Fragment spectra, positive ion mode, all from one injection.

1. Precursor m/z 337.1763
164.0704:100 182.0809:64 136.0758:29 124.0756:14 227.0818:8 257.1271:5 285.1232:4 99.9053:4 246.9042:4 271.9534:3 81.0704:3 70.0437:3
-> By mass alone: 136.0758 C8H10NO+, 124.0756 C7H10NO+. Formula candidates: C17H25N2O5+ (score 0.24, explains 68%). Elutes at 102 s.

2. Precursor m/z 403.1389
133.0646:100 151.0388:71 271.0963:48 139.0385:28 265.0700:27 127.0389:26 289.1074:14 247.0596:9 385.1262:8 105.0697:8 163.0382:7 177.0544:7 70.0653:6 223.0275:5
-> Best ion formula, uncertain: C21H23O8+. (p = 0.66). Elutes at 102 s.
Annotated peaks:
  289.1074: C16H17O5+ (loss of C5H6O3)
  271.0963: C16H15O4+ (loss of C5H8O4)
  265.0700: C13H13O6+ (loss of C8H10O2)
  247.0596: C13H11O5+ (loss of C8H12O3)
  177.0544: C10H9O3+
  163.0382: C9H7O3+
  151.0388: C8H7O3+
  139.0385: C7H7O3+
  133.0646: C9H9O+
  127.0389: C6H7O3+
  105.0697: C8H9+

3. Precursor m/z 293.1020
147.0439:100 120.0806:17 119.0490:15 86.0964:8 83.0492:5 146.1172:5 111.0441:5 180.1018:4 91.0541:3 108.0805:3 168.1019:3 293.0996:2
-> Neutral losses: C6H10O4 to 147.0439. By mass alone: 146.1172 C7H16NO2+, 120.0806 C8H10N+, 86.0964 C5H12N+, 83.0492 C5H7O+. Elutes at 103 s.

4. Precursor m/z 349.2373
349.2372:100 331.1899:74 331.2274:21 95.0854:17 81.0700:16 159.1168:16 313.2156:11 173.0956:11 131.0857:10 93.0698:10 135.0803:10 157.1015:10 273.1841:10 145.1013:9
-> Composition C21H33O4+; not identified further. (p = 1.00). Elutes at 104 s.
Annotated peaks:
  349.2372: C21H33O4+ precursor
  331.2274: C21H31O3+ (loss of H2O)
  313.2156: C21H29O2+ (loss of 2 H2O)
  273.1841: C18H25O2+ (loss of C3H8O2)
  173.0956: C12H13O+ (loss of C9H20O3)
  159.1168: C12H15+ (loss of C9H18O4)
  157.1015: C12H13+ (loss of C9H20O4)
  145.1013: C11H13+
  135.0803: C9H11O+
  131.0857: C10H11+
  95.0854: C7H11+
  93.0698: C7H9+
  81.0700: C6H9+

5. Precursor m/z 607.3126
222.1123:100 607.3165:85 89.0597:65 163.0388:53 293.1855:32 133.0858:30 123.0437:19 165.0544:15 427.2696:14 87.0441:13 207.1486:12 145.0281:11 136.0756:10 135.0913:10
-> By mass alone: 136.0756 C8H10NO+, 135.0913 C8H11N2+, 123.0437 C7H7O2+, 89.0597 C4H9O2+, 87.0441 C4H7O2+. Formula candidates: C33H43N4O7+ (score 0.38, explains 97%). Elutes at 104 s.

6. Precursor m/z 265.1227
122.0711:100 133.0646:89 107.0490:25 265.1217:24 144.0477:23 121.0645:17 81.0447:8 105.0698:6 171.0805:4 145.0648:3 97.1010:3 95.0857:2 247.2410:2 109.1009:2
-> Best ion formula, uncertain: C18H17O2+. This scan alone may not settle the call. (p = 0.74). Elutes at 105 s.
Annotated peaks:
  265.1217: C18H17O2+ precursor
  133.0646: C9H9O+ (loss of C9H8O)
  121.0645: C8H9O+ (loss of C10H8O)
  107.0490: C7H7O+ (loss of C11H10O)
  105.0698: C8H9+ (loss of C10H8O2)

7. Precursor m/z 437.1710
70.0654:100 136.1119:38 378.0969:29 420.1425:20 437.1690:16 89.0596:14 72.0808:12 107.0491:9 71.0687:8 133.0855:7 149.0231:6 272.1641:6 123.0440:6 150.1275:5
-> Neutral losses: C3H9N to 378.0969. Formula candidates: C24H25N2O6+ (score 0.81, explains 92%); C16H29N4O8S+ (score 0.18, explains 88%). If C24H25N2O6+: assigned ions: 420.1425 C24H22NO6+, 378.0969 C21H16NO6+, 150.1275 C10H16N+, 149.0231 C8H5O3+, 136.1119 C9H14N+, 123.0440 C7H7O2+, 107.0491 C7H7O+, 72.0808 C4H10N+, 70.0654 C4H8N+. Elutes at 106 s.

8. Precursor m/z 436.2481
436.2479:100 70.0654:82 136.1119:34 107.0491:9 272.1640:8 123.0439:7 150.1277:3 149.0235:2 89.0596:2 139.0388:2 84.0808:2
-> Best ion formula, uncertain: C27H34NO4+. (p = 0.55). Elutes at 107 s.
Annotated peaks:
  436.2479: C27H34NO4+ precursor
  272.1640: C17H22NO2+ (loss of C10H12O2)
  136.1119: C9H14N+
  123.0439: C7H7O2+
  107.0491: C7H7O+
  70.0654: C4H8N+

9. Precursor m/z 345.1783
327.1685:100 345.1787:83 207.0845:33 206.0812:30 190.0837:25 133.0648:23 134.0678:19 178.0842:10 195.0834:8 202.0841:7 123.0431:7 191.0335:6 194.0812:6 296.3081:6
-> Neutral losses: H2O to 327.1685. Elutes at 108 s.

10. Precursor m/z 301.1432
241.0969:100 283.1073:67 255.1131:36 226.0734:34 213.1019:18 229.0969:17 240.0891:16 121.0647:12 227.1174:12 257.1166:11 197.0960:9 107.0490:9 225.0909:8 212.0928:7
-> Best ion formula, uncertain: C18H21O4+. This scan alone may not settle the call. Some main peaks are unassigned, so the spectrum may be mixed. Elutes at 116 s.

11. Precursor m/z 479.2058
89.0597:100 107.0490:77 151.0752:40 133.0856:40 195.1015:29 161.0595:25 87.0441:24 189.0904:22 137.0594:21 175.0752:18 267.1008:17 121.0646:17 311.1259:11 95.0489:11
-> Formula candidates: C28H31O7+ (score 0.87, explains 96%). If C28H31O7+: peaks explained: 267.1008 C17H15O3+, 195.1015 C11H15O3+, 189.0904 C12H13O2+, 175.0752 C11H11O2+, 161.0595 C10H9O2+, 151.0752 C9H11O2+, 137.0594 C8H9O2+, 121.0646 C8H9O+, 107.0490 C7H7O+, 95.0489 C6H7O+, 87.0441 C4H7O2+. Elutes at 116 s.

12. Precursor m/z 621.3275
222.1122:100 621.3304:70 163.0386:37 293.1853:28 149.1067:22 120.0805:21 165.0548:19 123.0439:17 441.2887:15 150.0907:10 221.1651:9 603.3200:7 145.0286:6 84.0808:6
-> By mass alone: 150.0907 C9H12NO+, 149.1067 C9H13N2+, 123.0439 C7H7O2+, 120.0805 C8H10N+, 84.0808 C5H10N+. Formula candidates: C34H45N4O7+ (score 0.26, explains 90%). Elutes at 117 s.

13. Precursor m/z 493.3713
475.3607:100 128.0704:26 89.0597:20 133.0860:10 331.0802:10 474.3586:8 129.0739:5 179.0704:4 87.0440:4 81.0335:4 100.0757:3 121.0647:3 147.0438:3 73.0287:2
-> Neutral losses: H2O to 475.3607. By mass alone: 128.0704 C6H10NO2+, 89.0597 C4H9O2+. Formula candidates: C25H50N4NaO4+ (score 0.10, explains 82%). Elutes at 121 s.

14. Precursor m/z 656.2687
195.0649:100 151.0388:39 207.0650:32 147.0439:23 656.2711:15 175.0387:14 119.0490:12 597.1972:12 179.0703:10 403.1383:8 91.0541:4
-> Formula candidates: C34H42NO12+ (score 0.12, explains 100%). Elutes at 123 s.

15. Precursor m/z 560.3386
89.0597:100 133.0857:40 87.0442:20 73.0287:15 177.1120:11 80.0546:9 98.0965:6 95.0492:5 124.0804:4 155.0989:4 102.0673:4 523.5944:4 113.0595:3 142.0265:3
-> By mass alone: 98.0965 C6H12N+, 89.0597 C4H9O2+, 87.0442 C4H7O2+, 73.0287 C3H5O2+. Elutes at 123 s.

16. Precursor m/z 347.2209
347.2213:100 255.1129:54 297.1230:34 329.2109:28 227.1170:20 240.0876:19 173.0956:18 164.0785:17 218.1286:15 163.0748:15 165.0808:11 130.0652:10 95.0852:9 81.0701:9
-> Best ion formula, uncertain: C21H31O4+. Elutes at 125 s.

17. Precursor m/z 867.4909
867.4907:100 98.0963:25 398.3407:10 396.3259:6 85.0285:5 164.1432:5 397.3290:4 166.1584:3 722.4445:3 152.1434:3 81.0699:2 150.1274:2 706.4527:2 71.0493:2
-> By mass alone: 166.1584 C11H20N+, 164.1432 C11H18N+, 152.1434 C10H18N+, 150.1274 C10H16N+, 98.0963 C6H12N+, 85.0285 C4H5O2+, 81.0699 C6H9+, 71.0493 C4H7O+. Elutes at 126 s.

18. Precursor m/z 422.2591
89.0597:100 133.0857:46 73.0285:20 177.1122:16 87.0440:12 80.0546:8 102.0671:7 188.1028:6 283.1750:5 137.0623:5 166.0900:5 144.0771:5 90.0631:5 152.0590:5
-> By mass alone: 144.0771 C5H10N3O2+, 89.0597 C4H9O2+, 87.0440 C4H7O2+, 73.0285 C3H5O2+. Elutes at 127 s.

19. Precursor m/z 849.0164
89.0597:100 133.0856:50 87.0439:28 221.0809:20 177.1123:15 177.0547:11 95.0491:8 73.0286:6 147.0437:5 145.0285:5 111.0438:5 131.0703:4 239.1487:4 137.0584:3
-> By mass alone: 95.0491 C6H7O+, 89.0597 C4H9O2+, 87.0439 C4H7O2+, 73.0286 C3H5O2+. Elutes at 128 s.

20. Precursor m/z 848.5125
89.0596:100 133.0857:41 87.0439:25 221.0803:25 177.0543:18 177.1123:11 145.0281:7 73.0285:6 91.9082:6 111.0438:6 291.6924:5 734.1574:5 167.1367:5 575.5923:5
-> By mass alone: 111.0438 C6H7O2+, 89.0596 C4H9O2+, 87.0439 C4H7O2+, 73.0285 C3H5O2+. Elutes at 129 s.

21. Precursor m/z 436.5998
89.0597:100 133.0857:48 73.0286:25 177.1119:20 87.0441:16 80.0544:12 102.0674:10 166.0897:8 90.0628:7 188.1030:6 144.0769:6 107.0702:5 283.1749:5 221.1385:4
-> By mass alone: 144.0769 C5H10N3O2+, 107.0702 C4H11O3+, 89.0597 C4H9O2+, 87.0441 C4H7O2+, 73.0286 C3H5O2+. Elutes at 129 s.

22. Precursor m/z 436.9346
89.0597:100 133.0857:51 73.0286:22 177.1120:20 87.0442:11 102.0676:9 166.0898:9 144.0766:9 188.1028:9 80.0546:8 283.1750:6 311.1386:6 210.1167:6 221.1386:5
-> By mass alone: 144.0766 C5H10N3O2+, 89.0597 C4H9O2+, 87.0442 C4H7O2+, 73.0286 C3H5O2+. Elutes at 129 s.

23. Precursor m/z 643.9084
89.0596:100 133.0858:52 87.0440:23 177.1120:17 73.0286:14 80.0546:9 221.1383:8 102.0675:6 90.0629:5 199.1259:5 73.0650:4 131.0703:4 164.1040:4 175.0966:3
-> By mass alone: 89.0596 C4H9O2+, 87.0440 C4H7O2+, 73.0286 C3H5O2+. Elutes at 131 s.

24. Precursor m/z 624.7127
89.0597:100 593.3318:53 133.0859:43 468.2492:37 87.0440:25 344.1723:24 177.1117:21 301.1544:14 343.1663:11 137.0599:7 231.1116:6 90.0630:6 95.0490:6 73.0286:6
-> By mass alone: 137.0599 C8H9O2+, 95.0490 C6H7O+, 89.0597 C4H9O2+, 87.0440 C4H7O2+, 73.0286 C3H5O2+. Elutes at 133 s.

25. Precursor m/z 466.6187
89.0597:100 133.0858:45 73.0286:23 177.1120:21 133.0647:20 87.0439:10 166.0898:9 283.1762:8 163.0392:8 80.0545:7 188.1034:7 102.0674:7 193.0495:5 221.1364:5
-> By mass alone: 89.0597 C4H9O2+, 87.0439 C4H7O2+, 73.0286 C3H5O2+. Elutes at 133 s.

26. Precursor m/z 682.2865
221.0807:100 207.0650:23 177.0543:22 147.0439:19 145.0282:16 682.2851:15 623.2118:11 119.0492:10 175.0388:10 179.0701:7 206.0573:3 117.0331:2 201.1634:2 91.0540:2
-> Neutral losses: C3H9N to 623.2118. Formula candidates: C36H44NO12+ (score 0.25, explains 100%). Elutes at 135 s.

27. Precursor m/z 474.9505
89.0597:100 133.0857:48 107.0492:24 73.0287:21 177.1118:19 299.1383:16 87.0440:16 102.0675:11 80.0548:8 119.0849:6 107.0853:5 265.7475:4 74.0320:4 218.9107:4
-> By mass alone: 119.0849 C9H11+, 107.0492 C7H7O+, 89.0597 C4H9O2+, 87.0440 C4H7O2+, 73.0287 C3H5O2+. Elutes at 135 s.

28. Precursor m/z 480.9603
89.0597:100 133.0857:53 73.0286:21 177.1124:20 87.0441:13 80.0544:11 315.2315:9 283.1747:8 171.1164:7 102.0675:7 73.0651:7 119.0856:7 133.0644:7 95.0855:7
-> By mass alone: 171.1164 C13H15+, 119.0856 C9H11+, 95.0855 C7H11+, 89.0597 C4H9O2+, 87.0441 C4H7O2+, 73.0651 C4H9O+, 73.0286 C3H5O2+. Elutes at 135 s.

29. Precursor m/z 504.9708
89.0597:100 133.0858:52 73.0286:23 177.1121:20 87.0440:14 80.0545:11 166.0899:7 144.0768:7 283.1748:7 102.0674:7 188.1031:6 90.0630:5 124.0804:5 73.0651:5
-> By mass alone: 144.0768 C5H10N3O2+, 89.0597 C4H9O2+, 87.0440 C4H7O2+, 73.0286 C3H5O2+. Elutes at 136 s.

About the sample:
Organisms in the study include: Homo sapiens, Solanum lycopersicum
Mass spectrometer: Q Exactive
Study design: Benchmark dataset of mixtures of four extracts (human serum reference material, two human fecal samples, tomato seedling) combined at defined ratios. Runs were acquired on a Q Exactive under three chromatographic conditions to test ordination methods on gradients of sample proportions.
Sample metadata: material: mixture of extracts; extract: 70/30 methanol/water, SPE; method: C18-RTshift chromatography, positive mode, Q Exactive; group: mixture percent fecal 1_fecal 2_tomato_serum: 75_0_0_25
Title: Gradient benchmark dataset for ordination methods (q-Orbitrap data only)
